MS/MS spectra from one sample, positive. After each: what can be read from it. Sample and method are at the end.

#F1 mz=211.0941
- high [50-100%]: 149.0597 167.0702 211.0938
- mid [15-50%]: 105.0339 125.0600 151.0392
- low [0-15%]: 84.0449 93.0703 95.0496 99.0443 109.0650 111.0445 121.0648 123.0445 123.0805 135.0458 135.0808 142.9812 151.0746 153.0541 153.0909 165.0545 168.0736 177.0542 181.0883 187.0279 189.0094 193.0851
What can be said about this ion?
Best ion formula, uncertain: C9H16NaO4+. This ion alone may not settle the call. RT 47 s.

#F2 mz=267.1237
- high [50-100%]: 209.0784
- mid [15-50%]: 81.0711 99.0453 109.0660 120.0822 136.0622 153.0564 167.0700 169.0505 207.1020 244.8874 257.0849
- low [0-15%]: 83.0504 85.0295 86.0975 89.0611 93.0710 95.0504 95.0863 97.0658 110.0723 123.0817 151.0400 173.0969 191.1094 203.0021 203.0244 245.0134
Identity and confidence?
Losses from the precursor: C2H4O2 to 207.1020. RT 49 s.

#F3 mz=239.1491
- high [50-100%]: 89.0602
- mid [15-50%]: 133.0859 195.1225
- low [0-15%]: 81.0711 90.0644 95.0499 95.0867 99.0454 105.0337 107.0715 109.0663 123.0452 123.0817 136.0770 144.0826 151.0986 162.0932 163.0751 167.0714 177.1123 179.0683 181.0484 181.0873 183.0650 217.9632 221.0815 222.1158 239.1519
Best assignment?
Tentatively pentaethylene glycol, OCCOCCOCCOCCOCCO (C10H22O6, [M+H]+). (p = 0.52). RT 48 s.
Peak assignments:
- 195.1225: C8H19O5+ (C2H4O lost)
- 177.1123: C8H17O4+ (C2H6O2 lost)
- 133.0859: C6H13O3+
- 105.0337: C7H5O+
- 95.0499: C6H7O+
- 89.0602: C4H9O2+
Ranked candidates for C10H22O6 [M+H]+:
- pentaethylene glycol, OCCOCCOCCOCCOCCO: 0.52
- something else: 0.48

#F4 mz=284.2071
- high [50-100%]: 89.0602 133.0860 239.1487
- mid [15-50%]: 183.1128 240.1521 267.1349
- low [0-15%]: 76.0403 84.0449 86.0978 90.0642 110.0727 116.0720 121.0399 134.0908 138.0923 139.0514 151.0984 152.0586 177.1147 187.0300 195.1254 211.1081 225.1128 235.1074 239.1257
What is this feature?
C12H30NO6+; most likely C12H26O6 as [M+NH4]+. No structure assigned. Likely class: Organooxygen compounds. This scan alone may not settle the call. (p = 0.86). RT 46 s.
Peak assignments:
- 239.1487: C10H23O6+ (C2H7N lost)
- 133.0860: C6H13O3+
- 89.0602: C4H9O2+
Ranked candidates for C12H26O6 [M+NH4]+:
- 3,6,9,12,15-Pentaoxaheptadecan-1-ol, CCOCCOCCOCCOCCOCCO: 0.49
- something else: 0.51

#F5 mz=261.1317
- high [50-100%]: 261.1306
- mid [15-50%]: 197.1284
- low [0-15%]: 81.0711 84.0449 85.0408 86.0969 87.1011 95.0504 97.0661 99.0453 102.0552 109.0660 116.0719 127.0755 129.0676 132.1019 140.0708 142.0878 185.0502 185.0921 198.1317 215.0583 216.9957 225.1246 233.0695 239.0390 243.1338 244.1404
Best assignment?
Small ions: 140.0708 C7H10NO2+, 132.1019 C6H14NO2+, 127.0755 C7H11O2+, 102.0552 C4H8NO2+, 86.0969 C5H12N+, 84.0449 C4H6NO+. RT 47 s.

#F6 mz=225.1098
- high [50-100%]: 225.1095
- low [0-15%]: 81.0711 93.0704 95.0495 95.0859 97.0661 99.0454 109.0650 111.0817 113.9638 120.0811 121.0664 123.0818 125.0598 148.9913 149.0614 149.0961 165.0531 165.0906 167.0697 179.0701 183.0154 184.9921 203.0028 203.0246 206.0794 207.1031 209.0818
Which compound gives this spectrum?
Small ions: 120.0811 C8H10N+, 95.0859 C7H11+. RT 47 s.

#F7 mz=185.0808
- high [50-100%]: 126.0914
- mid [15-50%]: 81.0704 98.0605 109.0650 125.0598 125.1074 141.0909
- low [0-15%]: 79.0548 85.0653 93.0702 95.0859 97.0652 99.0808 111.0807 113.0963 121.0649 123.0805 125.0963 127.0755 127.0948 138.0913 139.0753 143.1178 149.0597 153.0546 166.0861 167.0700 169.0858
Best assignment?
Ion formula C9H13O4+; adduct and structure open. RT 48 s.

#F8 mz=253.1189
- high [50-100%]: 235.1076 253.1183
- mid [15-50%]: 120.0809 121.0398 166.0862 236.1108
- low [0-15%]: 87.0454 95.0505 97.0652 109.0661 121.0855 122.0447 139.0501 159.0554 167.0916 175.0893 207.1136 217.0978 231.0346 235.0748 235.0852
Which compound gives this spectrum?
C12H17N2O4+; most likely C12H16N2O4 as [M+H]+. No structure assigned. (p = 0.78). RT 46 s.
Peak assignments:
- 253.1183: C12H17N2O4+ (precursor)
- 235.1076: C12H15N2O3+ (H2O lost)
- 207.1136: C11H15N2O2+ (CH2O2 lost)
- 166.0862: C9H12NO2+ (C3H5NO2 lost)
- 139.0501: C6H7N2O2+
- 121.0398: C6H5N2O+
- 120.0809: C8H10N+
- 97.0652: C6H9O+

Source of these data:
Organism: Homo sapiens
MS platform: Q Exactive
Preparation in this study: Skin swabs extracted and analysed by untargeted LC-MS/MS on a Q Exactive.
Material: skin swab
Title: MS Person Group 2
MassIVE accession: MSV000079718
